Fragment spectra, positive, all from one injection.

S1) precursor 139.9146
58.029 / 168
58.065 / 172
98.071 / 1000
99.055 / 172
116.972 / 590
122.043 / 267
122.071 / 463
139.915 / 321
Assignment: Formula: undetermined. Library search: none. Collision energy 30.

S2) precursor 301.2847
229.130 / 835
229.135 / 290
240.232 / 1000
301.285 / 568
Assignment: Ion C17H37N2O2+, likely [M+H]+ of C17H36N2O2; structure open. Collision energy 30.

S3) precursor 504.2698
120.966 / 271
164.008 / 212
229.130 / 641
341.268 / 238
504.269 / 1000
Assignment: Ion C22H44NNaO8P+, likely [M+Na]+ of C22H44NO8P; structure open. Likely class: Glycerophospholipids. Estimated probability 0.71. Collision energy 30.
Peak assignments: 504.269 C22H44NNaO8P+ precursor; 341.268 C20H37O4+; 164.008 C2H8NNaO4P+

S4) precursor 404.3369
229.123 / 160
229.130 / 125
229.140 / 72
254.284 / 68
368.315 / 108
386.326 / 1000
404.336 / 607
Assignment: Tentatively 2-(hexadecylamino)-3,4,5,6-tetrahydroxyhexanal, CCCCCCCCCCCCCCCCNC(C=O)C(O)C(O)C(O)CO or a related isomer (C22H45NO5, [M+H]+). Estimated probability 0.63. Collision energy 30.
Candidates for C22H45NO5 [M+H]+, with the chance of each: 2-(hexadecylamino)-3,4,5,6-tetrahydroxyhexanal, CCCCCCCCCCCCCCCCNC(C=O)C(O)C(O)C(O)CO 0.28; none of these 0.72
Peak assignments: 404.336 C22H46NO5+ precursor; 386.326 C22H44NO4+ loss of H2O; 368.315 C22H42NO3+ loss of 2 H2O; 254.284 C17H36N+

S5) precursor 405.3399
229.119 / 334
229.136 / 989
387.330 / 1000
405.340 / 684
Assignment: The ion is C22H46NO5+. The selected precursor is its M+1 isotope peak. Collision energy 30.

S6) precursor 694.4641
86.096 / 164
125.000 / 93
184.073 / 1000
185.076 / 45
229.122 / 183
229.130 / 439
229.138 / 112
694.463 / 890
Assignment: Probably PC 27:1;O2, C35H68NO10P, as [M+H]+. Estimated probability 0.78. Collision energy 30.
Peak assignments: 694.463 C35H69NO10P+ precursor; 184.073 C5H15NO4P+; 125.000 C2H6O4P+; 86.096 C5H12N+

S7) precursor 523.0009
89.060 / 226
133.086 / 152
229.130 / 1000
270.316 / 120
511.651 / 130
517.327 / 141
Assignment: Fragments with one fitting formula: 133.086 C6H13O3+, 89.060 C4H9O2+. Formula: undetermined. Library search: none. Collision energy 30.

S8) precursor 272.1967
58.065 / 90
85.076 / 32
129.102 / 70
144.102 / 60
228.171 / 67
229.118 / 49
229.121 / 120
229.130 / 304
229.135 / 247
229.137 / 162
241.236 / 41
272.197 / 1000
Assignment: Fragments with one fitting formula: 144.102 C7H14NO2+, 129.102 C6H13N2O+, 85.076 C4H9N2+, 58.065 C3H8N+. Formula: undetermined. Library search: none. Collision energy 30.

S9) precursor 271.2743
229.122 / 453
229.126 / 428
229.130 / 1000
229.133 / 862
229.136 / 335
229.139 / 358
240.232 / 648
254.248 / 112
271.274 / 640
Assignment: Ion C16H35N2O+, likely [M+H]+ of C16H34N2O; structure open. Much of the strong signal is not assigned to this ion. Collision energy 30.

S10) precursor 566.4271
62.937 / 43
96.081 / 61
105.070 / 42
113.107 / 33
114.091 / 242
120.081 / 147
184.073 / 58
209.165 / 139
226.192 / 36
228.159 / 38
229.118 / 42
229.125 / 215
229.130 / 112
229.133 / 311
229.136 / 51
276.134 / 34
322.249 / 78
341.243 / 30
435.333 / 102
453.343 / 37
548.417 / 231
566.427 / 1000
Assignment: Neutral losses: H2O to 548.417. Formula candidates: C30H56N5O5+ (score 0.67, explains 85%). If right, neutral C30H55N5O5, [M+H]+. Under C30H56N5O5+: main product ions: 548.417 C30H54N5O4+, 453.343 C24H45N4O4+, 435.333 C24H43N4O3+, 341.243 C18H33N2O4+, 322.249 C18H32N3O2+, 276.134 C14H18N3O3+, 228.159 C12H22NO3+, 226.192 C12H24N3O+, 209.165 C12H21N2O+, 120.081 C8H10N+, 114.091 C6H12NO+, 113.107 C6H13N2+, 105.070 C8H9+, 96.081 C6H10N+. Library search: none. Collision energy 30.

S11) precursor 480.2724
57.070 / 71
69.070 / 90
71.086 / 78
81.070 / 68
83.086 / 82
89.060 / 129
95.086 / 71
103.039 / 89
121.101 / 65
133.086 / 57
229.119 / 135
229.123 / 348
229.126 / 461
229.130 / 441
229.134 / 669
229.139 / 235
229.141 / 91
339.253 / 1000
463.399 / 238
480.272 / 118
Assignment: Neutral losses: C2H8NO4P to 339.253. Fragments with one fitting formula: 133.086 C6H13O3+, 121.101 C9H13+, 103.039 C4H7O3+, 95.086 C7H11+, 89.060 C4H9O2+, 83.086 C6H11+, 81.070 C6H9+, 71.086 C5H11+, 69.070 C5H9+, 57.070 C4H9+. Formula: undetermined. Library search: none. Collision energy 30.

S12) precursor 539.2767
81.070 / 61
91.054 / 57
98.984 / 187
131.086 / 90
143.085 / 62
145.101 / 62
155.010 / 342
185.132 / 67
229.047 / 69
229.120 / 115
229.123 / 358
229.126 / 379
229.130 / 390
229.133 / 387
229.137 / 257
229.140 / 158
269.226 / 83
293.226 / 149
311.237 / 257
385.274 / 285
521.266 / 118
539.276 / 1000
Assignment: Neutral losses: H2O to 521.266. Fragments with one fitting formula: 145.101 C11H13+, 143.085 C11H11+, 131.086 C10H11+, 91.054 C7H7+, 81.070 C6H9+. Formula: undetermined. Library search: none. Collision energy 30.

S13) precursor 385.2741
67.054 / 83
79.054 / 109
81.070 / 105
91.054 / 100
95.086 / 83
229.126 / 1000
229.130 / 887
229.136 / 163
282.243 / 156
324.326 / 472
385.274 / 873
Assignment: Best ion formula, uncertain: C25H37O3+. Possibly formed in the source. Much of the strong signal is not assigned to this ion. Collision energy 30.

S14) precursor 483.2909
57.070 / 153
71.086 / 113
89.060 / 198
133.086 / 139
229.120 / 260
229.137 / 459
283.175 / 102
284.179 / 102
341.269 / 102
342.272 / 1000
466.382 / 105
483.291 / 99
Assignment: Neutral losses: C2H8NO4P to 342.272. Fragments with one fitting formula: 133.086 C6H13O3+, 89.060 C4H9O2+, 71.086 C5H11+, 57.070 C4H9+. Formula: undetermined. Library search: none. Collision energy 30.

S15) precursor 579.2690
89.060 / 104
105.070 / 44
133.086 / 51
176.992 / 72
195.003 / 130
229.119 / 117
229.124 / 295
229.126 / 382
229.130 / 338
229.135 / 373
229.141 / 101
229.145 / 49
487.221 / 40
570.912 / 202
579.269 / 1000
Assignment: Fragments with one fitting formula: 133.086 C6H13O3+, 105.070 C8H9+, 89.060 C4H9O2+. Formula: undetermined. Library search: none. Collision energy 30.

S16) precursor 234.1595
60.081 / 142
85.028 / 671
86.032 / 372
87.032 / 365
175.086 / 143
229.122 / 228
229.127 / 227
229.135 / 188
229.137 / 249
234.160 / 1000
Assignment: Neutral losses: C3H9N to 175.086. Fragments with one fitting formula: 60.081 C3H10N+. Formula: undetermined. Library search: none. Collision energy 30.

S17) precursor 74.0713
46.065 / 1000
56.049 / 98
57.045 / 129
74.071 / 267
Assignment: Ion C2H8N3+, likely [M+H]+ of C2H7N3; structure open. Collision energy 30.

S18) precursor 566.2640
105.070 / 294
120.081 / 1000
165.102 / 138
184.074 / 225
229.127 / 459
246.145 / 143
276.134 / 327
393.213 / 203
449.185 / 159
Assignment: Fragments with one fitting formula: 165.102 C9H13N2O+, 120.081 C8H10N+, 105.070 C8H9+. Formula: undetermined. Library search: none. Collision energy 30.

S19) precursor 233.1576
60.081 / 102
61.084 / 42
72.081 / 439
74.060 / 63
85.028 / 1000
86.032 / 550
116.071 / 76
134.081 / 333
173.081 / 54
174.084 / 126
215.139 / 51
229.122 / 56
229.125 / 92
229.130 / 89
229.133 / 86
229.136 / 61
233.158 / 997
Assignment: The ion is C11H22NO4+. Likely class: Fatty Acyls. The selected precursor is its M+1 isotope peak. Estimated probability 0.98. Collision energy 30.

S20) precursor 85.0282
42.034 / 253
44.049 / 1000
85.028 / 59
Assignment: The ion is C4H5O2+. Possibly formed in the source. Much of the strong signal is not assigned to this ion. Collision energy 30.

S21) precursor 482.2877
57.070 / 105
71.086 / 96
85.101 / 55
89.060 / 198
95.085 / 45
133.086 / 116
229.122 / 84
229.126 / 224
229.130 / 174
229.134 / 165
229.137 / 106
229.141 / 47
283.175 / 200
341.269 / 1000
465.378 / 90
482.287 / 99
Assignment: Tentatively the lipid PE 17:0 (C22H44NO8P, [M+H]+). Another ion of the same compound would help confirm this. Estimated probability 0.62. Collision energy 30.
Peak assignments: 482.287 C22H45NO8P+ precursor; 341.269 C20H37O4+; 133.086 C6H13O3+; 95.085 C7H11+; 89.060 C4H9O2+; 85.101 C6H13+; 71.086 C5H11+; 57.070 C4H9+

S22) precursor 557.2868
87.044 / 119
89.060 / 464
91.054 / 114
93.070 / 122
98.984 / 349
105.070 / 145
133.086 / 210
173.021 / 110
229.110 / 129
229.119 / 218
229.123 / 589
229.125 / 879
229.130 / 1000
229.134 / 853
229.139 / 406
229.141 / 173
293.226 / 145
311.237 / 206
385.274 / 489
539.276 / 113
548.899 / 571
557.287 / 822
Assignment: Neutral losses: H2O to 539.276. Fragments with one fitting formula: 133.086 C6H13O3+, 105.070 C8H9+, 93.070 C7H9+, 91.054 C7H7+, 89.060 C4H9O2+, 87.044 C4H7O2+. Formula: undetermined. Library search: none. Collision energy 30.
